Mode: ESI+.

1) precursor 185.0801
{79.0548  27 C6H7+, 81.0704  45 C6H9+, 85.0289  30 C4H5O2+, 85.0662  22, 93.0703  25 C7H9+ loss of C2H4O4, 95.0496  31 C6H7O+ loss of C3H6O3, 95.0860  25 C7H11+ loss of C2H2O4, 97.0652  28 C6H9O+ loss of C3H4O3, 102.0917  100, 109.0651  51 C7H9O+ loss of C2H4O3, 117.9800  24, 121.0650  53 C8H9O+ loss of CH2O2 + H2O, 123.0805  29, 125.0598  61 C7H9O2+ loss of C2H4O2, 126.0914  51, 139.0754  31 C8H11O2+ loss of CH2O2, 140.0704  35, 141.0928  40, 149.0597  27 C9H9O2+ loss of 2 H2O, 153.0546  36 C8H9O3+ loss of CH4O, 167.0702  31 C9H11O3+ loss of H2O, 185.0802  38 C9H13O4+ precursor}
ID: C9H13O4+; most likely C9H12O4 as [M+H]+. No structure assigned. Observed at 0.7 min.
Candidates for C9H12O4 [M+H]+, with the chance of each: Vanylglycol, COc1cc(C(O)CO)ccc1O: 15%; other: 85%

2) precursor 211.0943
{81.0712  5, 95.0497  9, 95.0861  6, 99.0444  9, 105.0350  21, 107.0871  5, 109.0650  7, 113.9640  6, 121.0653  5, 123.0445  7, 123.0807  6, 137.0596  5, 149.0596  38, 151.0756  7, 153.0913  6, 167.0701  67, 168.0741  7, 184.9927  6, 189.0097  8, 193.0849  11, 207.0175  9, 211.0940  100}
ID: Ion formula probably C9H16NaO4+. A better scan would help confirm this. Observed at 0.7 min.

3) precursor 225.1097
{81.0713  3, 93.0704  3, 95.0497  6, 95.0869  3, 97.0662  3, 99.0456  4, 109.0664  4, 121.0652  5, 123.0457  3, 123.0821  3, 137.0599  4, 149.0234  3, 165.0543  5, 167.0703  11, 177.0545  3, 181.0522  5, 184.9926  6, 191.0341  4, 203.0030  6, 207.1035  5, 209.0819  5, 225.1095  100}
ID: Ion formula probably C10H18NaO4+. A better scan would help confirm this. Observed at 0.7 min.

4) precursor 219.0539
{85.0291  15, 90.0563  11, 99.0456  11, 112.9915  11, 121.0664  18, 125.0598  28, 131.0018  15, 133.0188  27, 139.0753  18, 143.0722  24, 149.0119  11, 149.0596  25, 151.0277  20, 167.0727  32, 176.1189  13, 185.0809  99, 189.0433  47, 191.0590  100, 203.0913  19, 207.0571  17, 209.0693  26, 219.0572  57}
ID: Probably not a sample metabolite as such: iron adduct ion, FeC5H15N4O2+. A better scan would help confirm this. Observed at 0.7 min.

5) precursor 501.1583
{206.0582  3 C11H10O4+•, 207.0629  3 C9H12NaO4+, 317.0841  19 C11H18NaO9+, 318.0930  2, 369.1153  4 C15H22NaO9+, 501.1577  100 C20H30NaO13+ precursor}
ID: [M+Na]+ of C20H30O13; a weak lead is COc1cc(OC)c(OC2OC(COC3OCC(O)(CO)C3O)C(O)C(O)C2O)c(OC)c1 or something close to it. Likely class: Organooxygen compounds. Observed at 0.8 min.

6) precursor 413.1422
{136.0513  2 C8H8O2+•, 140.0692  1, 148.0519  1, 167.0713  1 C9H11O3+, 181.0510  1, 185.0438  2 C8H9O5+, 189.0547  4 C11H9O3+, 199.0966  2 C10H15O4+, 220.1137  1, 246.1279  4, 250.0810  9 C11H15NaO5+•, 251.0890  14 C11H16NaO5+, 252.0954  1, 282.1497  6, 317.8427  1, 383.1370  2, 413.1414  100 C17H26NaO10+ precursor}
ID: [M+Na]+ of C17H26O10; a weak lead is COc1cc(CC(O)CO)cc(OC)c1OC1OC(CO)C(O)C(O)C1O or something close to it. Observed at 0.8 min.
Candidates for C17H26O10 [M+Na]+, with the chance of each: COc1cc(CC(O)CO)cc(OC)c1OC1OC(CO)C(O)C(O)C1O: 68%; other: 32%

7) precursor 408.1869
{167.0702  100 C9H11O3+, 168.0736  14, 181.0862  4 C10H13O3+, 193.0857  6 C11H13O3+, 211.0965  15 C11H15O4+, 229.1068  10 C11H17O5+}
ID: [M+NH4]+ of C17H26O10; a weak lead is COc1cc(CC(O)CO)cc(OC)c1OC1OC(CO)C(O)C(O)C1O or something close to it. Observed at 0.8 min.
Candidates for C17H26O10 [M+NH4]+, with the chance of each: COc1cc(CC(O)CO)cc(OC)c1OC1OC(CO)C(O)C(O)C1O: 53%; Todatriol glucoside, COc1cc(CC(O)COC2OC(CO)C(O)C(O)C2O)cc(O)c1OC: 10%; COc1cc(CC(O)COC2OC(CO)C(O)C(O)C2O)cc(OC)c1O: 6%; other: 31%

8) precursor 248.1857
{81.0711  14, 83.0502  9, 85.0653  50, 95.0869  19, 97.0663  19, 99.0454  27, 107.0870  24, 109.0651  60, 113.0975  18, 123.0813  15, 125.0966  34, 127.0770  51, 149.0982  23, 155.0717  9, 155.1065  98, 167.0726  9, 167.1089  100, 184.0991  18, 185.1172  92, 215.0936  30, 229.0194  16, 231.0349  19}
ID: C12H26NO4+; most likely C12H22O4 as [M+NH4]+. No structure assigned. Observed at 0.8 min.

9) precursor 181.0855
{90.9483  8, 93.0703  12 C7H9+ loss of C3H4O3, 95.0496  33 C6H7O+ loss of C4H6O2, 97.0652  8 C6H9O+ loss of C4H4O2, 99.0445  32 C5H7O2+ loss of C5H6O, 107.0858  10 C8H11+ loss of C2H2O3, 109.0651  10 C7H9O+ loss of C3H4O2, 111.0806  8 C7H11O+ loss of C3H2O2, 113.9639  100, 121.0649  18 C8H9O+ loss of C2H4O2, 123.0441  27 C7H7O2+ loss of C3H6O, 123.0806  14, 125.0599  8 C7H9O2+ loss of C3H4O, 131.9743  48, 135.0805  34, 137.0597  16 C8H9O2+ loss of C2H4O, 139.0755  17 C8H11O2+ loss of C2H2O, 141.9586  24, 159.9691  27, 163.0751  25 C10H11O2+ loss of H2O, 165.0910  9, 181.0871  37 C10H13O3+ precursor}
ID: Ion formula probably C10H13O3+. Observed at 0.8 min.

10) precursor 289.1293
{95.0505  4, 111.0445  8 C6H7O2+, 123.0443  23 C7H7O2+, 127.0391  5 C6H7O3+, 135.0441  23 C8H7O2+, 136.0490  4, 139.0390  38 C7H7O3+, 147.0458  5, 151.0389  8 C8H7O3+, 163.0389  5 C9H7O3+, 165.0568  5, 167.0724  3, 174.1046  4, 176.1182  22 C10H14N3+, 198.0903  4, 212.0701  12 C13H10NO2+ loss of CH7N3O, 230.0811  55 C13H12NO3+ loss of CH5N3, 231.0848  8, 244.1118  4, 271.0632  4, 272.1077  4, 289.1291  100 C14H17N4O3+ precursor}
ID: C14H17N4O3+; most likely C14H16N4O3 as [M+H]+. No structure assigned. Observed at 0.8 min.

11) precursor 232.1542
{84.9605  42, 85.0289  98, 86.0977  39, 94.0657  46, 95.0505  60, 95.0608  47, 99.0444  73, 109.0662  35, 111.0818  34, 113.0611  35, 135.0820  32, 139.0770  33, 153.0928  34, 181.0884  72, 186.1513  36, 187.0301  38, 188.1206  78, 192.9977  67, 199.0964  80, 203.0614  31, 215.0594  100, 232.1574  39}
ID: The ion is C11H22NO4+. Much of the strong signal is not assigned to this ion. Observed at 0.8 min.

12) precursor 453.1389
{123.0443  53 C7H7O2+, 124.0489  4, 139.0390  100 C7H7O3+, 140.0425  10, 147.0439  16 C9H7O2+, 151.0409  5, 165.0546  23 C9H9O3+, 207.0679  6, 273.0797  4, 291.0860  30 C15H15O6+, 292.0897  6}
ID: [M+H]+ of C21H24O11; a weak lead is Catechin 7-O-glucopyranoside, OCC1OC(Oc2cc(O)c3c(c2)OC(c2ccc(O)c(O)c2)C(O)C3)C(O)C(O)C1O or something close to it. Likely class: Flavonoids. Observed at 0.8 min.
Candidates for C21H24O11 [M+H]+, with the chance of each: Catechin 7-O-glucopyranoside, OCC1OC(Oc2cc(O)c3c(c2)OC(c2ccc(O)c(O)c2)C(O)C3)C(O)C(O)C1O: 50%; Catechin-5-O-glucoside, OCC1OC(Oc2cc(O)cc3c2CC(O)C(c2ccc(O)c(O)c2)O3)C(O)C(O)C1O: 17%; Catechin 4'-O-glucopyranoside, OCC1OC(Oc2ccc(C3Oc4cc(O)cc(O)c4CC3O)cc2O)C(O)C(O)C1O: 7%; Catechin 3'-glucoside, OCC1OC(Oc2cc(C3Oc4cc(O)cc(O)c4CC3O)ccc2O)C(O)C(O)C1O: 5%; other: 21%

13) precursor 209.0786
{87.0446  4 C4H7O2+, 93.0702  4 C7H9+, 99.0446  5 C5H7O2+, 105.0339  7 C7H5O+, 109.0651  4 C7H9O+, 121.0650  6 C8H9O+ loss of CH5NaO3, 122.0966  4, 149.0597  23 C9H9O2+ loss of H5NaO2, 151.0755  5 C9H11O2+ loss of H3NaO2, 167.0703  100 C9H11O3+ loss of H3NaO, 181.0856  8, 187.0279  15, 193.0858  4, 205.0381  7, 209.0784  47 C9H14NaO4+ precursor}
ID: Ion formula probably C9H14NaO4+. A better scan would help confirm this. Observed at 0.9 min.

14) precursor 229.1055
{86.0970  5, 90.0919  5, 125.0598  4 C7H9O2+, 130.1227  10, 151.0753  8 C9H11O2+ loss of C2H6O3, 167.0702  100 C9H11O3+ loss of C2H6O2, 168.0735  13, 169.0860  13 C9H13O3+ loss of C2H4O2, 229.1045  8}
ID: C11H17O5+; most likely C11H16O5 as [M+H]+. No structure assigned. Observed at 0.9 min.

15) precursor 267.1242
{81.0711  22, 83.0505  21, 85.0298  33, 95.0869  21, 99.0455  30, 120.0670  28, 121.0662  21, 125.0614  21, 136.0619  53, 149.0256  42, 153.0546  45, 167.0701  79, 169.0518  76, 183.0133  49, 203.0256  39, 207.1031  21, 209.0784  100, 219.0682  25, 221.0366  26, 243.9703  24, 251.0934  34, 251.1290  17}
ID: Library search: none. No confident formula. Mass differences fit C2H4O2 to 207.1031, C6H10O4 to 121.0662. Small ions: 153.0546 C8H9O3+. Observed at 0.9 min.

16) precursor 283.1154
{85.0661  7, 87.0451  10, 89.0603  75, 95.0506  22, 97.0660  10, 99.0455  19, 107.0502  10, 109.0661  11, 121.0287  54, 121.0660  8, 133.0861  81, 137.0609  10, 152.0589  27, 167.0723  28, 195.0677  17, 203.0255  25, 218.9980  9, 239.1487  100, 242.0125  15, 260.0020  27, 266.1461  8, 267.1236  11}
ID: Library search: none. No confident formula. Small ions: 133.0861 C6H13O3+, 89.0603 C4H9O2+. Observed at 0.9 min.

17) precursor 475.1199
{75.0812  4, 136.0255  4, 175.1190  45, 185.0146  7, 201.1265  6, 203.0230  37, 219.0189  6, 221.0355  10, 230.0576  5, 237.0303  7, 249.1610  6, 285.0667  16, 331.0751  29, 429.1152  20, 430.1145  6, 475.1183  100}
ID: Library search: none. No confident formula. Mass differences fit CH2O2 to 429.1152. Small ions: 75.0812 C4H11O+. Observed at 0.9 min.

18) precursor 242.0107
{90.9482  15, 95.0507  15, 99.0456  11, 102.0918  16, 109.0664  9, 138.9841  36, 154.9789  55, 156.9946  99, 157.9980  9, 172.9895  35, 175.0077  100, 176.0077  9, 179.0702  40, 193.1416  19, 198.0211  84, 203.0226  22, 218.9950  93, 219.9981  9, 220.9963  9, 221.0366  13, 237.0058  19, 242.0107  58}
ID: Probably not a sample metabolite as such: iron adduct ion, FeC8H12NO4+. Observed at 0.9 min.

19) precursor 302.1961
{81.0705  5 C6H9+, 102.0917  100 C5H12NO+, 103.0950  6, 123.1170  28 C9H15+, 302.1959  70 C15H28NO5+ precursor}
ID: Tentatively CC1(C)CC(OC(=O)CCC(=O)O)CC(C)(C)N1CCO (C15H27NO5, [M+H]+). Observed at 0.9 min.
Candidates for C15H27NO5 [M+H]+, with the chance of each: CC1(C)CC(OC(=O)CCC(=O)O)CC(C)(C)N1CCO: 66%; CC1(C)CC(O)CC(C)(C)N1CCOC(=O)CCC(=O)O: 5%; CCON1C(C)(C)CC(OC(=O)CCC(=O)O)CC1(C)C: 4%; CC(O)N1C(C)(C)CC(OC(=O)CCC(=O)O)CC1(C)C: 3%; other: 22%

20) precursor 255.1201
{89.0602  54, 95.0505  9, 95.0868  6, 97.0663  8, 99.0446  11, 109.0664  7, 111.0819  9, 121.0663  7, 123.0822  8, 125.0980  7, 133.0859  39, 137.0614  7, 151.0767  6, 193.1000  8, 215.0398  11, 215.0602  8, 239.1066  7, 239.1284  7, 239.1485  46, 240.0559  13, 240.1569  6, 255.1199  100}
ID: Ion formula probably C11H20NaO5+. This ion alone may not settle the call. Observed at 0.9 min.

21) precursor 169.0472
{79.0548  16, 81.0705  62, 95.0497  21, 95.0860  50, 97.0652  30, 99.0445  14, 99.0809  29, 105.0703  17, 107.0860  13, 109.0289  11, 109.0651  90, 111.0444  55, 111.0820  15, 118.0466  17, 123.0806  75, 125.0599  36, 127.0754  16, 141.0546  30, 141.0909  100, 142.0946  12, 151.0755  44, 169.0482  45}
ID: Ion formula probably C6H10NaO4+. A better scan would help confirm this. Much of the strong signal is not assigned to this ion. Observed at 0.9 min.

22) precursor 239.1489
{89.0602  100 C4H9O2+, 90.0636  5, 95.0498  4 C6H7O+, 99.0443  4 C5H7O2+, 105.0338  4 C7H5O+, 133.0860  44 C6H13O3+, 163.0752  6, 177.1129  4 C8H17O4+ loss of C2H6O2, 195.1226  8 C8H19O5+ loss of C2H4O, 203.0226  5, 217.9979  5, 223.0942  5, 239.1486  10 C10H23O6+ precursor}
ID: Tentatively pentaethylene glycol, OCCOCCOCCOCCOCCO (C10H22O6, [M+H]+). Likely class: Organooxygen compounds. Observed at 0.9 min.
Candidates for C10H22O6 [M+H]+, with the chance of each: pentaethylene glycol, OCCOCCOCCOCCOCCO: 50%; other: 50%

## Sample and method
Listed for the study as a whole: Homo sapiens, environmental samples
MS platform: Orbitrap (Q-Exactive)
Study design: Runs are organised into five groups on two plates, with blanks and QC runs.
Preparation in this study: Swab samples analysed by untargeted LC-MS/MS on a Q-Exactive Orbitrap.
Material: swab
